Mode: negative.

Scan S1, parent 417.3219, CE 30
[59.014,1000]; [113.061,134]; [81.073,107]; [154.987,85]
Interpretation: Tentative composition C23H45O6-. The spectrum may be mixed. RT 18.9 min.
Peaks:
113.061 C6H9O2-
59.014 C2H3O2-

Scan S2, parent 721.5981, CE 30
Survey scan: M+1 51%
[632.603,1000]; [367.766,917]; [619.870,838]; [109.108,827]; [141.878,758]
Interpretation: Tentative composition C44H81O7-. This scan alone may not settle the call. Much of the strong signal is not assigned to this ion. RT 18.9 min.

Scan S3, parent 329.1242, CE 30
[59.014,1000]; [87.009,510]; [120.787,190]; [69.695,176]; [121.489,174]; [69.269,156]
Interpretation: Tentative composition C15H21O8-. The spectrum may be mixed. RT 18.9 min.
Peaks:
87.009 C3H3O3-
59.014 C2H3O2-

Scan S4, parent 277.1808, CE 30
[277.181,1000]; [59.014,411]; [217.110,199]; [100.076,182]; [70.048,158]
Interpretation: Tentative composition C17H25O3-. The spectrum may be mixed. RT 18.9 min.

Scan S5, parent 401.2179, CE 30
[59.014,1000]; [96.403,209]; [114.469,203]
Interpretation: Ion formula C20H33O8-; adduct and structure open. This scan alone may not settle the call. The spectrum may be mixed. RT 18.9 min.
Peaks:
59.014 C2H3O2-

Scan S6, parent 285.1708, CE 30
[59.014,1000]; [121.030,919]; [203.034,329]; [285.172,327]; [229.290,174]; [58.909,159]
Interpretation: Tentative composition C15H25O5-. This scan alone may not settle the call. The spectrum may be mixed. RT 18.9 min.
Peaks:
285.172 C15H25O5- precursor
121.030 C7H5O2-
59.014 C2H3O2-

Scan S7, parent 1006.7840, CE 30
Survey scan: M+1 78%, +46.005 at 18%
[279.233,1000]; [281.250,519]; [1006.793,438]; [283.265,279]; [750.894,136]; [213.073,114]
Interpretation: Tentative composition C59H109NO9P-. RT 18.9 min.
Peaks:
1006.793 C59H109NO9P- precursor
283.265 C18H35O2-
279.233 C18H31O2-

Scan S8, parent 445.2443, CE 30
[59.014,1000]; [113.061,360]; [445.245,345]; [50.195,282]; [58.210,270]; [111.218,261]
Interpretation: Tentative composition C22H37O9-. The spectrum may be mixed. RT 18.9 min.
Peaks:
445.245 C22H37O9- precursor
113.061 C6H9O2-
59.014 C2H3O2-

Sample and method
Species: Caenorhabditis elegans
Mass spectrometer: Thermo Orbitrap ID-X Tribrid
Time: day 1 adult
Genotype: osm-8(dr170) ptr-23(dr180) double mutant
Method: negative mode lipidomics, C18
Medium: NGM plates with OP50, 51 mM NaCl
Material: whole worms (day 1 adults)
Sample: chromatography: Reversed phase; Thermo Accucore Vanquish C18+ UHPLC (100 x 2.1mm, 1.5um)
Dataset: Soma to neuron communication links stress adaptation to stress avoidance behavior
